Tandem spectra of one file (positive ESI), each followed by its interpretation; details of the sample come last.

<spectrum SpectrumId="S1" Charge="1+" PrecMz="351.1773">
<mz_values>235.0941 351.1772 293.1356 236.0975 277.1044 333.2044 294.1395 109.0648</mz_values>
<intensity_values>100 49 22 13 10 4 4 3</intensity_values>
<annotation>"C11H16NaO4+ (loss of C6H12O2)" "precursor" "C14H22NaO5+ (loss of C3H6O)" "" "C13H18NaO5+ (loss of C4H10O)" "" "" ""</annotation>
</spectrum>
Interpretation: C17H28NaO6+; most likely C17H28O6 as [M+Na]+. No structure assigned. (p = 0.89). RT = 2.5 min

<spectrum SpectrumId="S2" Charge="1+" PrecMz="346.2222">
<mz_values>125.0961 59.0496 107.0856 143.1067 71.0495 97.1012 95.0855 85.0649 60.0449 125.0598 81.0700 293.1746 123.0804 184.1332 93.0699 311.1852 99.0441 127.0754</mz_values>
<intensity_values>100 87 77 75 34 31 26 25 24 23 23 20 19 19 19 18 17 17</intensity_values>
<annotation>"C8H13O+" "C3H7O+" "C8H11+" "C8H15O2+" "C4H7O+" "C7H13+" "C7H11+" "C5H9O+" "" "C7H9O2+" "C6H9+" "C17H25O4+ (loss of 2 H2O + NH3)" "C8H11O+" "C10H18NO2+ (loss of C7H14O4)" "C7H9+" "C17H27O5+ (loss of H2O + NH3)" "C5H7O2+" "C7H11O2+"</annotation>
</spectrum>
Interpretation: Best ion formula, uncertain: C17H32NO6+. (p = 0.81). RT = 2.5 min

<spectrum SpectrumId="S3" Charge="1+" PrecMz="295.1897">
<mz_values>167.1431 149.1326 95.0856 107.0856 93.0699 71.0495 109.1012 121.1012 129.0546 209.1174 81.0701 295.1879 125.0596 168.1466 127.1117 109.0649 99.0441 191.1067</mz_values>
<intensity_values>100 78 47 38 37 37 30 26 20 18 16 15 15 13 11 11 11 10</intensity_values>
<annotation>"C11H19O+ (loss of C6H8O3)" "C11H17+ (loss of C6H10O4)" "C7H11+" "C8H11+ (loss of C9H16O4)" "C7H9+" "C4H7O+" "C8H13+ (loss of C9H14O4)" "C9H13+ (loss of C8H14O4)" "C6H9O3+ (loss of C11H18O)" "C12H17O3+ (loss of C5H10O)" "C6H9+" "precursor" "C7H9O2+ (loss of C10H18O2)" "" "C8H15O+ (loss of C9H12O3)" "C7H9O+ (loss of C10H18O3)" "C5H7O2+ (loss of C12H20O2)" "C12H15O2+ (loss of C5H12O2)"</annotation>
</spectrum>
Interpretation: C17H27O4+; most likely C17H26O4 as [M+H]+. No structure assigned. (p = 0.75). RT = 2.5 min

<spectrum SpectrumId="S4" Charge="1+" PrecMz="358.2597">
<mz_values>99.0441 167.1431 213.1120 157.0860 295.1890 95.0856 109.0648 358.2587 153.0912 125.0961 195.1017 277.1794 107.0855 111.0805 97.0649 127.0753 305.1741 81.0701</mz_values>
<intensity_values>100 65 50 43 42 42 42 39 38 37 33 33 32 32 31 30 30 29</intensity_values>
<annotation>"C5H7O2+" "C11H19O+ (loss of C8H17NO4)" "C11H17O4+ (loss of C8H19NO)" "C8H13O3+" "C17H27O4+ (loss of C2H9NO)" "C7H11+" "C7H9O+" "precursor" "C9H13O2+" "C8H13O+" "C11H15O3+ (loss of C8H21NO2)" "C17H25O3+ (loss of C2H11NO2)" "C8H11+" "C7H11O+" "C6H9O+" "C7H11O2+" "" "C6H9+"</annotation>
</spectrum>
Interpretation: C19H36NO5+; most likely C19H32O5 as [M+NH4]+. No structure assigned. (p = 0.75). RT = 2.5 min

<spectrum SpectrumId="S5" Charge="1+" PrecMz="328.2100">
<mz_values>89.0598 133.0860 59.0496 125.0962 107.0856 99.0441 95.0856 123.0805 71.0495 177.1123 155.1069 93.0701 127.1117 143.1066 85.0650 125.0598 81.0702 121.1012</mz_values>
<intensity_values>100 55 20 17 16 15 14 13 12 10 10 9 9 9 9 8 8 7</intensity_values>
<annotation>"" "" "C3H7O+" "C8H13O+" "C8H11+" "C5H7O2+" "C7H11+" "C8H11O+" "C4H7O+" "" "C9H15O2+ (loss of C8H15NO3)" "C7H9+" "C8H15O+" "C8H15O2+ (loss of C9H15NO3)" "C5H9O+" "C7H9O2+" "C6H9+" "C9H13+"</annotation>
</spectrum>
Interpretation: Best ion formula, uncertain: C17H30NO5+. A better scan would help confirm this. (p = 0.80). RT = 2.5 min

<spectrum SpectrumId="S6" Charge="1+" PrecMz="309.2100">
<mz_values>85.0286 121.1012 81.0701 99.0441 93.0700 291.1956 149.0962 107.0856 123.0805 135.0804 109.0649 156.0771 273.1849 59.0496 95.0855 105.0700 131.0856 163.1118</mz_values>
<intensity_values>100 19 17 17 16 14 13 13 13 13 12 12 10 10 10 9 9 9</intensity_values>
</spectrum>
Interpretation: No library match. Formula: undetermined. Low-mass fragments fit 131.0856 C10H11+, 121.1012 C9H13+, 107.0856 C8H11+, 105.0700 C8H9+, 95.0855 C7H11+, 93.0700 C7H9+, 85.0286 C4H5O2+, 81.0701 C6H9+, 59.0496 C3H7O+. RT = 2.6 min

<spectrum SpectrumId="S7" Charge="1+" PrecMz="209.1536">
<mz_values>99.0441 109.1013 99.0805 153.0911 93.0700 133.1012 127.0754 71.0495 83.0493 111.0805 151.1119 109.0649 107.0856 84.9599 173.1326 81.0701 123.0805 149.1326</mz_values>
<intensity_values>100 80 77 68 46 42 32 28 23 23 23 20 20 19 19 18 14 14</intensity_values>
<annotation>"C5H7O2+ (loss of C8H14)" "C8H13+ (loss of C5H8O2)" "C6H11O+ (loss of C7H10O)" "C9H13O2+ (loss of C4H8)" "C7H9+ (loss of C6H12O2)" "C10H13+ (loss of C3H8O2)" "C7H11O2+ (loss of C6H10)" "C4H7O+ (loss of C9H14O)" "C5H7O+ (loss of C8H14O)" "C7H11O+ (loss of C6H10O)" "C10H15O+ (loss of C3H6O)" "C7H9O+ (loss of C6H12O)" "C8H11+ (loss of C5H10O2)" "" "C13H17+ (loss of 2 H2O)" "C6H9+ (loss of C7H12O2)" "C8H11O+ (loss of C5H10O)" "C11H17+ (loss of C2H4O2)"</annotation>
</spectrum>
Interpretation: C13H21O2+; most likely C13H20O2 as [M+H]+. No structure assigned. (p = 0.82). RT = 2.6 min

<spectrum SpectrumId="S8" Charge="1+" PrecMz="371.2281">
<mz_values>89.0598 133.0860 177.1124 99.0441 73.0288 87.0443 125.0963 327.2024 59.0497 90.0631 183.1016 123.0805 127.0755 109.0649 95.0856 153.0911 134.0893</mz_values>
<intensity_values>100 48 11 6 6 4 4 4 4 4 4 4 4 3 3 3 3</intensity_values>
<annotation>"C4H9O2+" "C6H13O3+" "C8H17O4+ (loss of C8H18O5)" "C5H7O2+" "C3H5O2+" "C4H7O2+" "C8H13O+" "" "" "" "" "" "" "" "" "" ""</annotation>
</spectrum>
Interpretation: [M+H]+ of C16H34O9; probably Octaethylene glycol, OCCOCCOCCOCCOCCOCCOCCOCCO or a near isomer. Likely class: Organooxygen compounds. (p = 0.83). RT = 2.6 min.
Candidates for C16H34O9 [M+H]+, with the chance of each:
- Octaethylene glycol, OCCOCCOCCOCCOCCOCCOCCOCCO 0.43
- not listed 0.57

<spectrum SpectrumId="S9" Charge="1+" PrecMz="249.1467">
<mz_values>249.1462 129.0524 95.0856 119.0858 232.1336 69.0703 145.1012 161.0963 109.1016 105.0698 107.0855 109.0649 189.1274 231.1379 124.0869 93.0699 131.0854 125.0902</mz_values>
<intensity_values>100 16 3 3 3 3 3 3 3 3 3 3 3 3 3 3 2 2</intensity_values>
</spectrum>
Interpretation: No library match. Formula: undetermined. Low-mass fragments fit 145.1012 C11H13+, 131.0854 C10H11+, 109.1016 C8H13+, 107.0855 C8H11+, 105.0698 C8H9+, 95.0856 C7H11+, 93.0699 C7H9+, 69.0703 C5H9+. RT = 2.6 min

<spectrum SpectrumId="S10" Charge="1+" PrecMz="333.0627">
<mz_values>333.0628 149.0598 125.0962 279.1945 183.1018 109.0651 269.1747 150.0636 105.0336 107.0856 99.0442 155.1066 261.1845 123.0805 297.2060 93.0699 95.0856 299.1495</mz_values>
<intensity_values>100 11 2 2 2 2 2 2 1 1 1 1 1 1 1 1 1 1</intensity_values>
<annotation>"precursor" "C9H9O2+ (loss of C3H5N4NaO2S)" "C8H13O+" "" "" "C7H9O+" "" "" "C7H5O+" "C8H11+" "C5H7O2+" "" "" "C8H11O+" "" "C7H9+" "C7H11+" ""</annotation>
</spectrum>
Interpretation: Tentatively Sulfadimethoxine, COc1cc(NS(=O)(=O)c2ccc(N)cc2)nc(OC)n1 (C12H14N4O4S, [M+Na]+). Likely class: Benzene and substituted derivatives. Another ion of the same compound would help confirm this. (p = 0.54). RT = 2.6 min

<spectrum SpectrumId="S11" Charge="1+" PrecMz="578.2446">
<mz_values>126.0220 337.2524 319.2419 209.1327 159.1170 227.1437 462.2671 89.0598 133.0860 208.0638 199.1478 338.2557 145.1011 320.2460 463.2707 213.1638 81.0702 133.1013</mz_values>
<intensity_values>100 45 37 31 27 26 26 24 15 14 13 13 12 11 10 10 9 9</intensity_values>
<annotation>"C2H8NO3S+" "C24H33O+" "C24H31+" "C16H17+" "C12H15+" "C16H19O+" "C22H40NO9+ (loss of C4H4S2)" "C4H9O2+" "C6H13O3+" "C7H14NO4S+" "C15H19+" "" "C11H13+" "" "" "C16H21+" "C6H9+" "C10H13+"</annotation>
</spectrum>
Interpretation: [M+H-H2O]+ of C26H45NO10S2; a weak lead is 3-Sulfocholyltaurine, CC(CCC(=O)NCCS(=O)(=O)O)C1CCC2C3C(O)CC4CC(OS(=O)(=O)O)CCC4(C)C3CC(O)C12C or something close to it. Likely class: Steroids and steroid derivatives. (p = 0.52). RT = 2.6 min.
Candidates, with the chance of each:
- 3-Sulfocholyltaurine, CC(CCC(=O)NCCS(=O)(=O)O)C1CCC2C3C(O)CC4CC(OS(=O)(=O)O)CCC4(C)C3CC(O)C12C as [M+H-H2O]+ 0.20
- CC(CCC(=O)NCCS(=O)(=O)O)C1CCC2C3C(OS(=O)(=O)O)CC4CC(O)CCC4(C)C3CC(O)C12C as [M+H-H2O]+ 0.07
- CC(CCC(=O)NCCS(=O)(=O)O)C1CCC2C3C(O)C=C4CC(OS(=O)(=O)O)CCC4(C)C3CCC12C as [M+H]+ 0.06
- not listed 0.67

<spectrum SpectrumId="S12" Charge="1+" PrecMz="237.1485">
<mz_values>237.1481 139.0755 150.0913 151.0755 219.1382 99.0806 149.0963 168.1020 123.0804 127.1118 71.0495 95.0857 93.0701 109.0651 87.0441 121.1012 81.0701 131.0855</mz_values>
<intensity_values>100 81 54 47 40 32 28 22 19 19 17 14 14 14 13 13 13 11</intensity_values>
<annotation>"precursor" "C8H11O2+ (loss of C6H10O)" "" "C9H11O2+ (loss of C5H10O)" "C14H19O2+ (loss of H2O)" "C6H11O+ (loss of C8H10O2)" "C10H13O+ (loss of C4H8O2)" "" "C8H11O+ (loss of C6H10O2)" "C8H15O+ (loss of C6H6O2)" "C4H7O+ (loss of C10H14O2)" "C7H11+ (loss of C7H10O3)" "C7H9+ (loss of C7H12O3)" "C7H9O+ (loss of C7H12O2)" "C4H7O2+ (loss of C10H14O)" "C9H13+ (loss of C5H8O3)" "C6H9+ (loss of C8H12O3)" "C10H11+ (loss of C4H10O3)"</annotation>
</spectrum>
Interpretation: C14H21O3+; most likely C14H20O3 as [M+H]+. No structure assigned. (p = 0.85). RT = 2.6 min

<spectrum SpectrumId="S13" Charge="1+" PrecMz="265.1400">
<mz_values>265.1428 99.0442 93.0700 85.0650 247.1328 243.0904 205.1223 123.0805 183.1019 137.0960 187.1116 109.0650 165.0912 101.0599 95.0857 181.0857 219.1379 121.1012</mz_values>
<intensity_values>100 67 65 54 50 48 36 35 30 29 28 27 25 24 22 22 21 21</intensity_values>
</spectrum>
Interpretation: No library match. Tentative formulas, best first: C10H21N2O6+ 0.25. Low-mass fragments fit 121.1012 C9H13+, 95.0857 C7H11+, 93.0700 C7H9+. RT = 2.6 min

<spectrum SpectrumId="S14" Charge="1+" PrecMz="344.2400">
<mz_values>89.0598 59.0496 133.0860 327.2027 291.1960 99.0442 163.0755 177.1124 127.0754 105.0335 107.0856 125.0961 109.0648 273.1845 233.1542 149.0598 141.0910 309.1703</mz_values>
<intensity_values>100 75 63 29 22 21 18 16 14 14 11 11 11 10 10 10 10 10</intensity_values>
<annotation>"" "C3H7O+" "" "" "C18H27O3+ (loss of 2 H2O + NH3)" "C5H7O2+" "C10H11O2+ (loss of C8H23NO3)" "" "C7H11O2+" "C7H5O+" "C8H11+" "C8H13O+" "C7H9O+" "C18H25O2+ (loss of H9NO3)" "C15H21O2+ (loss of C3H13NO3)" "C9H9O2+ (loss of C9H25NO3)" "C8H13O2+" ""</annotation>
</spectrum>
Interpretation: C18H34NO5+; most likely C18H30O5 as [M+NH4]+. No structure assigned. A better scan would help confirm this. (p = 0.81). RT = 2.6 min

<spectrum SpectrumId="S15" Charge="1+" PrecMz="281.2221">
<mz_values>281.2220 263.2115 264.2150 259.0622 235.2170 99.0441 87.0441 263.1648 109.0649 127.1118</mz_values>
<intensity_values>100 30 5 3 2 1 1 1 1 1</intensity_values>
<annotation>"precursor" "C16H27N2O+ (loss of H2O)" "" "" "C15H27N2+ (loss of CH2O2)" "C5H7O2+ (loss of C11H22N2)" "C4H7O2+ (loss of C12H22N2)" "" "" ""</annotation>
</spectrum>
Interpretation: C16H29N2O2+; most likely C16H28N2O2 as [M+H]+. No structure assigned. (p = 0.75). RT = 2.6 min

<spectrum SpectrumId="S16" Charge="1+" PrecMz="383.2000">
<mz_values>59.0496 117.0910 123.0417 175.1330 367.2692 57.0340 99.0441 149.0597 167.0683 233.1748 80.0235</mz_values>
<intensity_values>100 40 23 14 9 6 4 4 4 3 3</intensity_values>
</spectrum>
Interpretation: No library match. Formula: undetermined. Low-mass fragments fit 59.0496 C3H7O+, 57.0340 C3H5O+. RT = 2.6 min

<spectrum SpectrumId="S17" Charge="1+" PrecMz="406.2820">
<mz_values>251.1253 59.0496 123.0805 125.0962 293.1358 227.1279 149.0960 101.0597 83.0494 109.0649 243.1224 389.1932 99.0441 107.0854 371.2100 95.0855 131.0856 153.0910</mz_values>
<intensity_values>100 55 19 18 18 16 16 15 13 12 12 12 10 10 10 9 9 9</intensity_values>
<annotation>"" "C3H7O+" "C8H11O+" "C8H13O+" "" "" "C10H13O+" "C5H9O2+" "C5H7O+" "C7H9O+" "" "" "C5H7O2+" "C8H11+" "" "C7H11+" "C10H11+" "C9H13O2+"</annotation>
</spectrum>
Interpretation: C20H40NO7+; most likely C20H36O7 as [M+NH4]+. No structure assigned. A better scan would help confirm this. (p = 0.71). RT = 2.7 min

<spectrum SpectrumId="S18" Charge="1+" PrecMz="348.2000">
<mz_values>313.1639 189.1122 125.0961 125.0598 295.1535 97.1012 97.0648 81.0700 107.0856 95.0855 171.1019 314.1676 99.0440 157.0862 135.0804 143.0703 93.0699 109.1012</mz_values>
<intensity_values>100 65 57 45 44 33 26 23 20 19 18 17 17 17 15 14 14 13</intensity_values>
<annotation>"C16H25O6+ (loss of H2O + NH3)" "C9H17O4+ (loss of C7H13NO3)" "C8H13O+" "C7H9O2+" "C16H23O5+ (loss of 2 H2O + NH3)" "C7H13+" "C6H9O+" "C6H9+" "C8H11+" "C7H11+" "C9H15O3+ (loss of C7H15NO4)" "" "C5H7O2+" "C8H13O3+ (loss of C8H17NO4)" "C9H11O+" "C7H11O3+" "C7H9+" "C8H13+"</annotation>
</spectrum>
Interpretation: C16H30NO7+; most likely C16H26O7 as [M+NH4]+. No structure assigned. (p = 0.83). RT = 2.7 min.
Candidates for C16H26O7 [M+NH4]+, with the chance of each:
- O=C(O)CCCCCCCC(=O)OC(=O)CCCCCC(=O)O (in silico) 0.11
- not listed 0.89

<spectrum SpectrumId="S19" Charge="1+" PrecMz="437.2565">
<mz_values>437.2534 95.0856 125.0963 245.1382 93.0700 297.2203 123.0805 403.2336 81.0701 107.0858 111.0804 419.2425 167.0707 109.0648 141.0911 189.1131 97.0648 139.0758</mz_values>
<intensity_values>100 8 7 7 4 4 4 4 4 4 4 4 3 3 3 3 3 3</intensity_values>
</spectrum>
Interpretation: Best ion formula, uncertain: C24H38NO4S+. What was isolated is the M+1 isotope of that ion. (p = 0.56). RT = 2.7 min

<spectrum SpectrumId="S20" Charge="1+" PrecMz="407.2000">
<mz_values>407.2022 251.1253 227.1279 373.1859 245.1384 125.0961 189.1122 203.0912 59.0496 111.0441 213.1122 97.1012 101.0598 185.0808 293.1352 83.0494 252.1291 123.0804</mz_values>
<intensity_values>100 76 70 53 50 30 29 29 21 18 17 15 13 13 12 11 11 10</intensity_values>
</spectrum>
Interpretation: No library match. Formula: undetermined. Low-mass fragments fit 97.1012 C7H13+, 59.0496 C3H7O+. RT = 2.7 min

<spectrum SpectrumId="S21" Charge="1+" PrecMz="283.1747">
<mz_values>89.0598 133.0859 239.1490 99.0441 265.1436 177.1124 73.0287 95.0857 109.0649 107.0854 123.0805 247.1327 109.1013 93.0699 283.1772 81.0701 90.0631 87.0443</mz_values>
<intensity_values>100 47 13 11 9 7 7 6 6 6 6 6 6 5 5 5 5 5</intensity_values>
<annotation>"C4H9O2+ (loss of C8H18O5)" "C6H13O3+ (loss of C6H14O4)" "C10H23O6+ (loss of C2H4O)" "C5H7O2+ (loss of C7H20O5)" "" "C8H17O4+ (loss of C4H10O3)" "C3H5O2+" "C7H11+ (loss of C5H16O7)" "C7H9O+ (loss of C5H18O6)" "C8H11+ (loss of C4H16O7)" "C8H11O+ (loss of C4H16O6)" "" "C8H13+ (loss of C4H14O7)" "C7H9+ (loss of C5H18O7)" "precursor" "C6H9+" "" "C4H7O2+ (loss of C8H20O5)"</annotation>
</spectrum>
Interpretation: [M+H]+ of C12H26O7, probably Hexaethylene glycol, OCCOCCOCCOCCOCCOCCO. (p = 0.78). RT = 2.7 min.
Candidates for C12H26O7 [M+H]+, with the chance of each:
- Hexaethylene glycol, OCCOCCOCCOCCOCCOCCO 0.78
- not listed 0.22

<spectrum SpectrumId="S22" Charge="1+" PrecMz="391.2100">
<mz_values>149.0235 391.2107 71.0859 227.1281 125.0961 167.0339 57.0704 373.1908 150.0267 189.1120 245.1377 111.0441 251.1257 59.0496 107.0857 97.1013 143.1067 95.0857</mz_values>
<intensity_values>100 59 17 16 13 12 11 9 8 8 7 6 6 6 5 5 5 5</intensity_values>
<annotation>"C8H5O3+" "precursor" "C5H11+" "C12H19O4+ (loss of C10H12O2)" "C8H13O+" "C8H7O4+" "C4H9+" "" "" "C9H17O4+" "C12H21O5+ (loss of C10H10O)" "C6H7O2+" "" "C3H7O+" "C8H11+" "C7H13+" "C8H15O2+" "C7H11+"</annotation>
</spectrum>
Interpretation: C22H31O6+; most likely C22H30O6 as [M+H]+. No structure assigned. A better scan would help confirm this. (p = 0.74). RT = 2.7 min

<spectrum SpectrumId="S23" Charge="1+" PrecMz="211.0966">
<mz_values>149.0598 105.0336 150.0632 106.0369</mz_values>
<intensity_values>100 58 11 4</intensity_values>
<annotation>"C9H9O2+ (loss of C2H6O2)" "C7H5O+ (loss of C4H10O3)" "" ""</annotation>
</spectrum>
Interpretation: [M+H]+ of C11H14O4; a weak lead is 2-(2-Hydroxyethoxy)ethyl benzoate, O=C(OCCOCCO)c1ccccc1 or something close to it. Likely class: Benzene and substituted derivatives. (p = 0.52). RT = 2.7 min.
Candidates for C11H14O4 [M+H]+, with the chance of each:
- 2-(2-Hydroxyethoxy)ethyl benzoate, O=C(OCCOCCO)c1ccccc1 0.44
- not listed 0.56

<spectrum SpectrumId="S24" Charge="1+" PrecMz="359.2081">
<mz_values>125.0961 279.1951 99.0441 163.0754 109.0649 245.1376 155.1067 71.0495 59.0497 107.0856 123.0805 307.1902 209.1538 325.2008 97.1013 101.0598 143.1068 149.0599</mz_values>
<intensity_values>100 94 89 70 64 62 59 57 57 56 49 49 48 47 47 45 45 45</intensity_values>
<annotation>"C8H13O+" "C17H27O3+ (loss of CH4O4)" "C5H7O2+" "C10H11O2+ (loss of C8H20O5)" "C7H9O+" "C12H21O5+ (loss of C6H10O2)" "C9H15O2+" "C4H7O+" "C3H7O+" "C8H11+" "C8H11O+" "" "C13H21O2+ (loss of C5H10O5)" "" "C7H13+" "C5H9O2+" "C8H15O2+" "C9H9O2+"</annotation>
</spectrum>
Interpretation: C18H31O7+; most likely C18H30O7 as [M+H]+. No structure assigned. A better scan would help confirm this. (p = 0.74). RT = 2.7 min

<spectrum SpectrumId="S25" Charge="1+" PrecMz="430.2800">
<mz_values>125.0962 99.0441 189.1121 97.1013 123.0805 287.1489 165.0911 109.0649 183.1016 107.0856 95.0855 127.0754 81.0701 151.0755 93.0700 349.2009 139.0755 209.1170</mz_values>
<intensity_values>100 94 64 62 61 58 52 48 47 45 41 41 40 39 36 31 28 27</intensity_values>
<annotation>"C8H13O+" "C5H7O2+" "C9H17O4+" "C7H13+" "C8H11O+" "C14H23O6+ (loss of C8H17NO)" "C10H13O2+" "C7H9O+" "C10H15O3+" "C8H11+" "C7H11+" "C7H11O2+" "C6H9+" "C9H11O2+" "C7H9+" "C20H29O5+ (loss of C2H11NO2)" "C8H11O2+" "C12H17O3+"</annotation>
</spectrum>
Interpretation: C22H40NO7+; most likely C22H36O7 as [M+NH4]+. No structure assigned. (p = 0.89). RT = 2.7 min

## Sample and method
Organism: Homo sapiens
Instrument: Q Exactive
This injection: material: feces; method: C18 reverse phase, positive ESI, Q Exactive; time: day 3; extract: ethanol-water (9:1)
